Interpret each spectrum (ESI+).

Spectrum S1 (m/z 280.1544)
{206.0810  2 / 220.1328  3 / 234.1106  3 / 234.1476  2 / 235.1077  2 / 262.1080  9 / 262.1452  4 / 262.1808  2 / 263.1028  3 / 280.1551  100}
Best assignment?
Ion formula probably C15H22NO4+. It comes off at 2.0 min.

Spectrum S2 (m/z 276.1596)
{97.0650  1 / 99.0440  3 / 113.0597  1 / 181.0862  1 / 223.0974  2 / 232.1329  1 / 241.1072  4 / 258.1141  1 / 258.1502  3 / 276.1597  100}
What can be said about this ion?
The ion is C16H22NO3+. Confidence 1.00. It comes off at 2.0 min.
Possible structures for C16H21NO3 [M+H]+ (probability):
- O=C1CC2=C(CCCN3CCC4=CCC(O)CC423)CO1, p=5%
- Annotinine, CC1CC23C4CCCN2CC2OC2C13C1CC4OC1=O, p=3%
- Annotine, CC12CC34C5CCCN3CC=CC4(O)C1CC5OC2=O, p=3%
- something else, p=89%
Fragment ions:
- m/z 97.0650 C6H9O+ (loss of C10H13NO2)
- m/z 99.0440 C5H7O2+ (loss of C11H15NO)
- m/z 113.0597 C6H9O2+ (loss of C10H13NO)
- m/z 181.0862 C10H13O3+ (loss of C6H9N)
- m/z 232.1329 C14H18NO2+ (loss of C2H4O)
- m/z 276.1597 C16H22NO3+ (precursor)

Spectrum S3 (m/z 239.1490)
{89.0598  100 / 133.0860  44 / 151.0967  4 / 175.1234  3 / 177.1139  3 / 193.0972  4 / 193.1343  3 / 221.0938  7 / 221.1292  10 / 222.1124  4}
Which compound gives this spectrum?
Likely pentaethylene glycol, OCCOCCOCCOCCOCCO (C10H22O6, [M+H]+). Confidence 0.78. It comes off at 2.0 min.
Possible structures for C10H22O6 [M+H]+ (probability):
- pentaethylene glycol, OCCOCCOCCOCCOCCO, p=78%
- something else, p=22%
Fragment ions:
- m/z 89.0598 C4H9O2+ (*CCOCCO)
- m/z 133.0860 C6H13O3+ (*CCOCCOCCO)
- m/z 151.0967 C6H15O4+ (*OCCOCCOCCO)

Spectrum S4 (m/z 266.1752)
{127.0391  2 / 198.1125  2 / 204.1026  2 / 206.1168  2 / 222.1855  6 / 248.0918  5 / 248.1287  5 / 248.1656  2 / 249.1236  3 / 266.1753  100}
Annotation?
The ion is C15H24NO3+. A better scan would help confirm this. It comes off at 2.0 min.

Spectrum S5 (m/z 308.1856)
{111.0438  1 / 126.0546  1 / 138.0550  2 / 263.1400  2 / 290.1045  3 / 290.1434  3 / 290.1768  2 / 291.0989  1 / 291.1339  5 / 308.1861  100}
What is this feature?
Ion formula probably C17H26NO4+. It comes off at 2.0 min.

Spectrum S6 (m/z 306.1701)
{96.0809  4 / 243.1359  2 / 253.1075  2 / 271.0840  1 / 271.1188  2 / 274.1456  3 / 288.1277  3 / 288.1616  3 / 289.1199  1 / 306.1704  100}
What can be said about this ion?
Likely formula C17H23NO4 ([M+H]+, ion C17H24NO4+). It comes off at 2.0 min.

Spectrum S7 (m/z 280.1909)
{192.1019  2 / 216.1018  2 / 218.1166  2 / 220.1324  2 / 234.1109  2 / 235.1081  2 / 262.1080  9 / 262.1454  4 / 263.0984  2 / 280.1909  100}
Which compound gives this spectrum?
The ion is C16H26NO3+. Another ion of the same compound would help confirm this. It comes off at 2.0 min.

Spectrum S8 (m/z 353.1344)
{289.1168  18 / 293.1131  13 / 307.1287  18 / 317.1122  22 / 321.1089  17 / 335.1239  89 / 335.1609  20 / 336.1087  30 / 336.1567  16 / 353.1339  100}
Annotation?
The ion is C16H21N2O7+. A better scan would help confirm this. Confidence 0.97. It comes off at 2.0 min.
Fragment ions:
- m/z 289.1168 C12H19NO7+•
- m/z 293.1131 C14H17N2O5+ (loss of C2H4O2)
- m/z 307.1287 C15H19N2O5+ (loss of CH2O2)
- m/z 321.1089 C15H17N2O6+ (loss of CH4O)
- m/z 335.1239 C16H19N2O6+ (loss of H2O)
- m/z 336.1087 C16H18NO7+ (loss of NH3)
- m/z 353.1339 C16H21N2O7+ (precursor)

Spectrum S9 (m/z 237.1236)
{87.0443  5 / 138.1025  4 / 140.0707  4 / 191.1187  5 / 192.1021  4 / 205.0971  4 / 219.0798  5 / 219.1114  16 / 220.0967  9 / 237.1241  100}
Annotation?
The ion is C12H17N2O3+. Confidence 0.99. It comes off at 2.0 min.
Fragment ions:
- m/z 87.0443 C4H7O2+ (loss of C8H10N2O)
- m/z 140.0707 C7H10NO2+ (loss of C5H7NO)
- m/z 191.1187 C11H15N2O+ (loss of CH2O2)
- m/z 192.1021 C11H14NO2+ (loss of CH3NO)
- m/z 205.0971 C11H13N2O2+ (loss of CH4O)
- m/z 220.0967 C12H14NO3+ (loss of NH3)
- m/z 237.1241 C12H17N2O3+ (precursor)

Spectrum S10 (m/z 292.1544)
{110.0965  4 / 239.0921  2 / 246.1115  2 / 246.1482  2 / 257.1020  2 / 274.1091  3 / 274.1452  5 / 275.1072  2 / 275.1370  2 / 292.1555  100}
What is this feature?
Likely formula C16H21NO4 ([M+H]+, ion C16H22NO4+). Confidence 0.82. It comes off at 2.0 min.
Fragment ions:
- m/z 110.0965 C7H12N+ (loss of C9H10O4)
- m/z 246.1482 C15H20NO2+ (loss of CH2O2)
- m/z 292.1555 C16H22NO4+ (precursor)

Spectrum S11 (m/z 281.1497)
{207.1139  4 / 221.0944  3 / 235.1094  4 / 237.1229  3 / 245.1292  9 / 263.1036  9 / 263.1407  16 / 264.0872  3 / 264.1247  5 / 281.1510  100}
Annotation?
The ion is C14H21N2O4+. It comes off at 2.0 min.

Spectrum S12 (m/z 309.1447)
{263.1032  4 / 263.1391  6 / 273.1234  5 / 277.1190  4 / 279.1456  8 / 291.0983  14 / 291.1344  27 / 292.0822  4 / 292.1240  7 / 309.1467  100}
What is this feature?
Mass differences fit H2O to 291.1344, 2 H2O to 273.1234, CH2O2 to 263.1391, C2H6O to 263.1032. It comes off at 2.1 min.

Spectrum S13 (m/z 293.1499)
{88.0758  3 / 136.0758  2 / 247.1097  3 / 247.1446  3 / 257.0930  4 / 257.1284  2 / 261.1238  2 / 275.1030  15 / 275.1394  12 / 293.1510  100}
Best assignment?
The ion is C15H21N2O4+. Confidence 0.98. It comes off at 2.1 min.
Fragment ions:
- m/z 88.0758 C4H10NO+
- m/z 136.0758 C8H10NO+ (loss of C7H11NO3)
- m/z 247.1446 C14H19N2O2+ (loss of CH2O2)
- m/z 257.1284 C15H17N2O2+ (loss of 2 H2O)
- m/z 261.1238 C14H17N2O3+ (loss of CH4O)
- m/z 275.1394 C15H19N2O3+ (loss of H2O)
- m/z 293.1510 C15H21N2O4+ (precursor)

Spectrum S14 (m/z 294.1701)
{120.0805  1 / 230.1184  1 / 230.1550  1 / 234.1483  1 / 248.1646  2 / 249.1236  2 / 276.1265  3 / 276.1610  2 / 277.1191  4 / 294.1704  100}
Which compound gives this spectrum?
Ion formula probably C16H24NO4+. Confidence 0.66. It comes off at 2.1 min.
Fragment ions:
- m/z 120.0805 C8H10N+ (loss of C8H14O4)
- m/z 230.1184 C14H16NO2+ (loss of C2H8O2)
- m/z 230.1550 C15H20NO+ (loss of CH2O2 + H2O)
- m/z 234.1483 C14H20NO2+ (loss of C2H4O2)
- m/z 248.1646 C15H22NO2+ (loss of CH2O2)
- m/z 294.1704 C16H24NO4+ (precursor)

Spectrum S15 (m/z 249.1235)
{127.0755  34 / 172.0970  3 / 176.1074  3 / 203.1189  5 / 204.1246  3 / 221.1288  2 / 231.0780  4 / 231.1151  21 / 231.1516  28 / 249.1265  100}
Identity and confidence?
Mass differences fit CH2O2 to 203.1189. Small ions: 127.0755 C7H11O2+. It comes off at 2.1 min.

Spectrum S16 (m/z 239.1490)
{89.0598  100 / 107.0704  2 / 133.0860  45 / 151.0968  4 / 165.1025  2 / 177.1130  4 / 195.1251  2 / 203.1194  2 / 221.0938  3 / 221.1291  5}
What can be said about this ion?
Likely pentaethylene glycol, OCCOCCOCCOCCOCCO (C10H22O6, [M+H]+). Confidence 0.89. It comes off at 2.1 min.
Possible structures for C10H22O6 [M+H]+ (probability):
- pentaethylene glycol, OCCOCCOCCOCCOCCO, p=89%
- something else, p=11%
Fragment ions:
- m/z 89.0598 C4H9O2+ (*CCOCCO)
- m/z 133.0860 C6H13O3+ (*CCOCCOCCO)
- m/z 177.1130 C8H17O4+ (*CCOCCOCCOCCO)

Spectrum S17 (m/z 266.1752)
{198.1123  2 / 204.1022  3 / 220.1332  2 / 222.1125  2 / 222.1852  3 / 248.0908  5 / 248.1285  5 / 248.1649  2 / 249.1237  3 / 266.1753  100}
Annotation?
The ion is C15H24NO3+. It comes off at 2.1 min.

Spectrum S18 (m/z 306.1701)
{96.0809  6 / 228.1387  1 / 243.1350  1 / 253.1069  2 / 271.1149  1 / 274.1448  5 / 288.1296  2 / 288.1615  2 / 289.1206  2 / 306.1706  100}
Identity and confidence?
Tentatively COC1CC=C2CCN3CCCC4(O)COC(=O)C=C4C23C1 or a related isomer (C17H23NO4, [M+H]+). Confidence 0.50. It comes off at 2.1 min.
Possible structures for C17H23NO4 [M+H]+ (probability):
- COC1CC=C2CCN3CCCC4(O)COC(=O)C=C4C23C1, p=18%
- something else, p=82%
Fragment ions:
- m/z 96.0809 C6H10N+
- m/z 228.1387 C15H18NO+ (loss of C2H6O3)
- m/z 274.1448 C16H20NO3+ (loss of CH4O)
- m/z 306.1706 C17H24NO4+ (precursor)

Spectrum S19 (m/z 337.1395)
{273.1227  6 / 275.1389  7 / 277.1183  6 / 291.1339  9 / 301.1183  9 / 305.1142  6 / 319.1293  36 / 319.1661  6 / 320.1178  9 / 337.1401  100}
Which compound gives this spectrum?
Likely formula C16H20N2O6 ([M+H]+, ion C16H21N2O6+). Confidence 0.76. It comes off at 2.1 min.
Fragment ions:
- m/z 273.1227 C15H17N2O3+ (loss of CH2O2 + H2O)
- m/z 275.1389 C15H19N2O3+ (loss of CH2O3)
- m/z 277.1183 C14H17N2O4+ (loss of C2H4O2)
- m/z 291.1339 C15H19N2O4+ (loss of CH2O2)
- m/z 301.1183 C16H17N2O4+ (loss of 2 H2O)
- m/z 305.1142 C15H17N2O5+ (loss of CH4O)
- m/z 319.1293 C16H19N2O5+ (loss of H2O)
- m/z 337.1401 C16H21N2O6+ (precursor)

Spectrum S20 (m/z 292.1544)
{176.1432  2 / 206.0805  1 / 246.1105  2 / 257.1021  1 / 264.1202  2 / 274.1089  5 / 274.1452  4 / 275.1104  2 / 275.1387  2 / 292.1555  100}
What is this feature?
Ion formula probably C16H22NO4+. It comes off at 2.2 min.

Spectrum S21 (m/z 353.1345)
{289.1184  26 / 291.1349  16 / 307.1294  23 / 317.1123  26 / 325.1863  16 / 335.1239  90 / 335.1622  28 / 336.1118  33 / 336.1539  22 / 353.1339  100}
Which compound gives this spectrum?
Ion formula probably C16H21N2O7+. Confidence 0.60. It comes off at 2.2 min.
Fragment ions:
- m/z 289.1184 C15H17N2O4+ (loss of CH2O2 + H2O)
- m/z 291.1349 C15H19N2O4+ (loss of CH2O3)
- m/z 307.1294 C15H19N2O5+ (loss of CH2O2)
- m/z 335.1239 C16H19N2O6+ (loss of H2O)
- m/z 353.1339 C16H21N2O7+ (precursor)

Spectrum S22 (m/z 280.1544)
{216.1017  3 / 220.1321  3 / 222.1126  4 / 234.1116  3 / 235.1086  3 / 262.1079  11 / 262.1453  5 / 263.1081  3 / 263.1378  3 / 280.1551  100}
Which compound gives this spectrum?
Ion formula probably C15H22NO4+. Confidence 0.85. It comes off at 2.2 min.
Fragment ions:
- m/z 216.1017 C13H14NO2+ (loss of C2H8O2)
- m/z 222.1126 C12H16NO3+ (loss of C3H6O)
- m/z 280.1551 C15H22NO4+ (precursor)

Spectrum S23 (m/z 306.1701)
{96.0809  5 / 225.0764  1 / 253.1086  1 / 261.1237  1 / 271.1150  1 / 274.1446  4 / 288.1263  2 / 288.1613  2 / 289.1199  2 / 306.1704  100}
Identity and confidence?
Likely formula C17H23NO4 ([M+H]+, ion C17H24NO4+). Confidence 0.88. It comes off at 2.2 min.
Possible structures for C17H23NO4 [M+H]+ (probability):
- COC1CC=C2CCN3CCCC4(O)COC(=O)C=C4C23C1, p=18%
- something else, p=82%
Fragment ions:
- m/z 96.0809 C6H10N+
- m/z 274.1446 C16H20NO3+ (loss of CH4O)
- m/z 306.1704 C17H24NO4+ (precursor)

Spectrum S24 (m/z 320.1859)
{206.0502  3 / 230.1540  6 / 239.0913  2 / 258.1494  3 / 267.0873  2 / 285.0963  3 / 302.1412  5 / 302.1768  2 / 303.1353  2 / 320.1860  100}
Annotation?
Ion formula probably C18H26NO4+. Confidence 0.76. It comes off at 2.3 min.
Fragment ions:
- m/z 230.1540 C15H20NO+ (loss of C3H6O3)
- m/z 258.1494 C16H20NO2+ (loss of C2H6O2)
- m/z 320.1860 C18H26NO4+ (precursor)

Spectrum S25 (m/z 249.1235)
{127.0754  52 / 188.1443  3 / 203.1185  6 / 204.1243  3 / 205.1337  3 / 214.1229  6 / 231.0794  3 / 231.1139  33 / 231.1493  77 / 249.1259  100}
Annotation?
Mass differences fit H2O to 231.1139. Small ions: 127.0754 C7H11O2+. It comes off at 2.3 min.

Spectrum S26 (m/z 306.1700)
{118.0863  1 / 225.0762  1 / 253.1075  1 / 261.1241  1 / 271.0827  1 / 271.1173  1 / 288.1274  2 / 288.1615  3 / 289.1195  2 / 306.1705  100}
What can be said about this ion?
Ion formula probably C17H24NO4+. Confidence 0.55. It comes off at 2.3 min.
Fragment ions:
- m/z 118.0863 C5H12NO2+ (loss of C12H12O2)
- m/z 306.1705 C17H24NO4+ (precursor)

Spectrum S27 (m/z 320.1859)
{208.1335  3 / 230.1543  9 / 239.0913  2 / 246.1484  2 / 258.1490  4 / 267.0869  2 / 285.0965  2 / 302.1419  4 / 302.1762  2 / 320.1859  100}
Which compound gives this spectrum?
Ion formula probably C18H26NO4+. A better scan would help confirm this. Confidence 0.82. It comes off at 2.4 min.
Fragment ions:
- m/z 208.1335 C12H18NO2+ (loss of C6H8O2)
- m/z 230.1543 C15H20NO+ (loss of C3H6O3)
- m/z 246.1484 C15H20NO2+ (loss of C3H6O2)
- m/z 258.1490 C16H20NO2+ (loss of C2H6O2)
- m/z 302.1762 C18H24NO3+ (loss of H2O)
- m/z 320.1859 C18H26NO4+ (precursor)

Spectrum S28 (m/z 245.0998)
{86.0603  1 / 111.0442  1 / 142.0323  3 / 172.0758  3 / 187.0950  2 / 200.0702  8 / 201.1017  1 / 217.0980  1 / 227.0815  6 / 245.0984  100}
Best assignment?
The ion is C9H18NaO6+. Another ion of the same compound would help confirm this. It comes off at 2.4 min.

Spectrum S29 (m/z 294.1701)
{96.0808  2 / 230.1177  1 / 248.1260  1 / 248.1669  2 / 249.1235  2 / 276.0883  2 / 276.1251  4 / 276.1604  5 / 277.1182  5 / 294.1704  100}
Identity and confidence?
Ion formula probably C16H24NO4+. Confidence 0.66. It comes off at 2.4 min.
Fragment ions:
- m/z 96.0808 C6H10N+ (loss of C10H14O4)
- m/z 230.1177 C14H16NO2+ (loss of C2H8O2)
- m/z 276.1604 C16H22NO3+ (loss of H2O)
- m/z 294.1704 C16H24NO4+ (precursor)

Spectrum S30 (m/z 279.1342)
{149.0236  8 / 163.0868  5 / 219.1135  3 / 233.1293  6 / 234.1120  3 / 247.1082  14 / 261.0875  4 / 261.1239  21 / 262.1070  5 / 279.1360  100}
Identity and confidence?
Tentative formulas, best first: C14H19N2O4+ (score 0.96, explains 56%). Top candidate: [M+H]+ of C14H18N2O4. Assuming C14H19N2O4+: assigned ions: 262.1070 C14H16NO4+, 261.1239 C14H17N2O3+, 247.1082 C13H15N2O3+, 234.1120 C13H16NO3+, 233.1293 C13H17N2O2+, 219.1135 C12H15N2O2+, 163.0868 C9H11N2O+, 149.0236 C8H5O3+. Mass differences fit NH3 to 262.1070, H2O to 261.1239, CH4O to 247.1082, CH2O2 to 233.1293. It comes off at 2.4 min.

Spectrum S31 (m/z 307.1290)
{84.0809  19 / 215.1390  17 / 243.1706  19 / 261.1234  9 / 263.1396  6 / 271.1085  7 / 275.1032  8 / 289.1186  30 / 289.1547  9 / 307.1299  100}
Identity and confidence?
Ion formula probably C15H19N2O5+. Confidence 0.77. It comes off at 2.4 min.
Fragment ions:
- m/z 84.0809 C5H10N+
- m/z 261.1234 C14H17N2O3+ (loss of CH2O2)
- m/z 263.1396 C14H19N2O3+ (loss of CO2)
- m/z 271.1085 C15H15N2O3+ (loss of 2 H2O)
- m/z 275.1032 C14H15N2O4+ (loss of CH4O)
- m/z 289.1186 C15H17N2O4+ (loss of H2O)
- m/z 307.1299 C15H19N2O5+ (precursor)

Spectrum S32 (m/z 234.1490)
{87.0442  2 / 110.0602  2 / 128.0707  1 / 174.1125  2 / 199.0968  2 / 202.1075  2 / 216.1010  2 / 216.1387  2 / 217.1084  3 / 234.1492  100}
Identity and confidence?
Ion formula probably C14H20NO2+. Confidence 0.85. It comes off at 2.4 min.
Fragment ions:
- m/z 87.0442 C4H7O2+ (loss of C10H13N)
- m/z 110.0602 C6H8NO+ (loss of C8H12O)
- m/z 128.0707 C6H10NO2+ (loss of C8H10)
- m/z 216.1387 C14H18NO+ (loss of H2O)
- m/z 234.1492 C14H20NO2+ (precursor)

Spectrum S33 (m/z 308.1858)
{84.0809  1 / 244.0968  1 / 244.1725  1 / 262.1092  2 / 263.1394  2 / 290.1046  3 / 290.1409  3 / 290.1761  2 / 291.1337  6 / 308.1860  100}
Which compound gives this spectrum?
Ion formula probably C17H26NO4+. A better scan would help confirm this. It comes off at 2.4 min.

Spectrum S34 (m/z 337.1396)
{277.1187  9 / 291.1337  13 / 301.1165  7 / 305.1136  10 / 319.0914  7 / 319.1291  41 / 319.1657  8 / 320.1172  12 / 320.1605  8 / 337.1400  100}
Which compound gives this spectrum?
Likely formula C16H20N2O6 ([M+H]+, ion C16H21N2O6+). Confidence 0.76. It comes off at 2.5 min.
Fragment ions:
- m/z 277.1187 C14H17N2O4+ (loss of C2H4O2)
- m/z 291.1337 C15H19N2O4+ (loss of CH2O2)
- m/z 305.1136 C15H17N2O5+ (loss of CH4O)
- m/z 319.1291 C16H19N2O5+ (loss of H2O)
- m/z 337.1400 C16H21N2O6+ (precursor)

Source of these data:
Source given for the study: Ocean Environmental Samples
MS platform: Q Exactive
Study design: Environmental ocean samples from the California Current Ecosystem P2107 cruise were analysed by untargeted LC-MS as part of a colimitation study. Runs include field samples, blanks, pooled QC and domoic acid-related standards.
Method: Q Exactive
Data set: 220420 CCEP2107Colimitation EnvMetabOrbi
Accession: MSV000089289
